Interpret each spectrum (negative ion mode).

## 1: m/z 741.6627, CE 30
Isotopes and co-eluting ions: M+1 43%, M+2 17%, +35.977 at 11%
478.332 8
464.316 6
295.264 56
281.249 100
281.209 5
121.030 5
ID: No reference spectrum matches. Tentative formulas, best first: C45H89O7- (58% of fragment height); C44H90N2O4P- (67% of fragment height). Retention 1039 s.

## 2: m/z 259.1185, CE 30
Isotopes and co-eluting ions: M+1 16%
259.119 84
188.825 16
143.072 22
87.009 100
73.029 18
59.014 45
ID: Ion C12H19O6-, likely [M-H]- of C12H20O6; structure open. Confidence 0.72. Retention 1039 s.
Peaks:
- 59.014 C2H3O2-
- 73.029 C3H5O2-
- 87.009 C3H3O3-
- 143.072 C7H11O3-
- 259.119 precursor

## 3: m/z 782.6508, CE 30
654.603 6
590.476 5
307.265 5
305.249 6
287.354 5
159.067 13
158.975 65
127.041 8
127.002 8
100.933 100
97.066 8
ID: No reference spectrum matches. No formula scored well. The spectrum may be mixed. Retention 1040 s.

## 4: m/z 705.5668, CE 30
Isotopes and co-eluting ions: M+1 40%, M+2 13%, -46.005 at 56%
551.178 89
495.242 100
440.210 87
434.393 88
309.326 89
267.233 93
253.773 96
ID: Tentative composition C43H77O7-. Much of the strong signal is not assigned to this ion. Retention 1040 s.

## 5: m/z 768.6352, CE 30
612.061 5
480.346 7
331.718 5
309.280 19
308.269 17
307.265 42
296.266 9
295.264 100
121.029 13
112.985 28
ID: Tentative composition C45H86NO8-. Another ion of the same compound would help confirm this. Confidence 0.70. The spectrum may be mixed. Retention 1040 s.
Peaks:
- 121.029 C7H5O2-
- 295.264 C19H35O2-
- 307.265 C20H35O2-
- 309.280 C20H37O2-

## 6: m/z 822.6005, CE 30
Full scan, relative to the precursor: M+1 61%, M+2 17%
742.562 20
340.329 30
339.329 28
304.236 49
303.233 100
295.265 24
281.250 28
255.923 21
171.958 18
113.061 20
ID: Ion C47H85NO8P-, likely [M-H]- of C47H86NO8P; structure open. Retention 1040 s.

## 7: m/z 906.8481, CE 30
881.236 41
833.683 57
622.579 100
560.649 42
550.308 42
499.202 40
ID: Tentative composition C57H112NO6-. A better scan would help confirm this. Much of the strong signal is not assigned to this ion. The spectrum may be mixed. Retention 1040 s.

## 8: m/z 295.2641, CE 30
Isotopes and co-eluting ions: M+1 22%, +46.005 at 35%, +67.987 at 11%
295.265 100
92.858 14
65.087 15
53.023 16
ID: The ion is C19H35O2-. May be an in-source fragment. Retention 1040 s.

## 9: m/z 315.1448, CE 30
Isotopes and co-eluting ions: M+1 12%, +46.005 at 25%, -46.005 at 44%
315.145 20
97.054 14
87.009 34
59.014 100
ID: The ion is C15H23O7-. A better scan would help confirm this. Confidence 0.91. Retention 1041 s.
Peaks:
- 59.014 C2H3O2-
- 87.009 C3H3O3-
- 315.145 precursor

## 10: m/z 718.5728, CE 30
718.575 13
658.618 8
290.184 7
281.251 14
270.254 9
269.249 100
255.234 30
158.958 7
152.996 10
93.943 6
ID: Tentative composition C40H81NO7P-. Confidence 0.65. The spectrum may be mixed. Retention 1041 s.
Peaks:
- 152.996 C3H6O5P-
- 255.234 C16H31O2-
- 269.249 C17H33O2-
- 718.575 precursor

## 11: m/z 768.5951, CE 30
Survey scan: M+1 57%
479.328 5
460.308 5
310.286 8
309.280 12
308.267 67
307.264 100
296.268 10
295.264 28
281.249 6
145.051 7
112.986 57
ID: Likely the lipid Cer 40:0;O4 (C40H81NO5, [M+CF3COO]-). Another ion of the same compound would help confirm this. Confidence 0.73. Retention 1041 s.
Peaks:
- 112.986 C2F3O2-
- 145.051 C6H9O4-
- 281.249 C18H33O2-
- 295.264 C19H35O2-
- 307.264 C20H35O2-
- 309.280 C20H37O2-
- 460.308 C21H44F2NO7-

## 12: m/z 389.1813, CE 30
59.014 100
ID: Tentative composition C18H29O9-. Confidence 0.81. The spectrum may be mixed. Retention 1041 s.
Peaks:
- 59.014 C2H3O2-

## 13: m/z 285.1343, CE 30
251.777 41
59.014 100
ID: The ion is C14H21O6-. A better scan would help confirm this. Confidence 0.95. The spectrum may be mixed. Retention 1041 s.
Peaks:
- 59.014 C2H3O2-

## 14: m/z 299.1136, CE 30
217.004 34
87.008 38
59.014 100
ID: Tentative composition C14H19O7-. Confidence 0.62. The spectrum may be mixed. Retention 1042 s.
Peaks:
- 59.014 C2H3O2-
- 87.008 C3H3O3-

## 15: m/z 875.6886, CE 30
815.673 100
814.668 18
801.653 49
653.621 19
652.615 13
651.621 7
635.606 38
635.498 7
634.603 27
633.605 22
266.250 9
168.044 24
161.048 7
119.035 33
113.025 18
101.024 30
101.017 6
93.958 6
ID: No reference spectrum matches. No formula scored well. The spectrum may be mixed. Retention 1042 s.

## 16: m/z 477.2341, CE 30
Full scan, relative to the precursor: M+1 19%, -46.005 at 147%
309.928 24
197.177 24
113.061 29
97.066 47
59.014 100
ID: Tentative composition C22H37O11-. A better scan would help confirm this. Confidence 0.83. Retention 1042 s.
Peaks:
- 59.014 C2H3O2-
- 97.066 C6H9O-
- 113.061 C6H9O2-

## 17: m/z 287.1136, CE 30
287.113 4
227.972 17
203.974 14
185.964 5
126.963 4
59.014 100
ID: Tentative composition C13H19O7-. Confidence 0.56. The spectrum may be mixed. Retention 1042 s.
Peaks:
- 59.014 C2H3O2-
- 287.113 precursor

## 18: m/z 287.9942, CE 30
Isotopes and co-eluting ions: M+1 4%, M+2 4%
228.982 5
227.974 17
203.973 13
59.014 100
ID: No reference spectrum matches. Tentative formulas, best first: C8H8N3O5P2- (95% of fragment height); C6H11NO8PS- (95% of fragment height). If right, neutral C8H9N3O5P2, [M-H]-. If C8H8N3O5P2-: peaks explained: 227.974 C6H4N3O3P2-, 203.973 C4H4N3O3P2-, 59.014 C2H3O2-. Neutral losses: C2H4O2 to 227.974. Retention 1042 s.

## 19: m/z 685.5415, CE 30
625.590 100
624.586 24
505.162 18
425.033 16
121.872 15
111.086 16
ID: Likely inorganic or metal-containing ion. Confidence 0.65. The spectrum may be mixed. Retention 1042 s.

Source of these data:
Source: Caenorhabditis elegans
Acquired on: Thermo Orbitrap ID-X Tribrid
Preparation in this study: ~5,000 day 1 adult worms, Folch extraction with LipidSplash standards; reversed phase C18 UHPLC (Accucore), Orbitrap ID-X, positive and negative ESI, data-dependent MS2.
Medium: NGM plates with OP50, 51 mM NaCl
Material: whole worms (day 1 adults)
Time: day 1 adult
Genotype: wild type
Method: negative mode lipidomics, C18
Project: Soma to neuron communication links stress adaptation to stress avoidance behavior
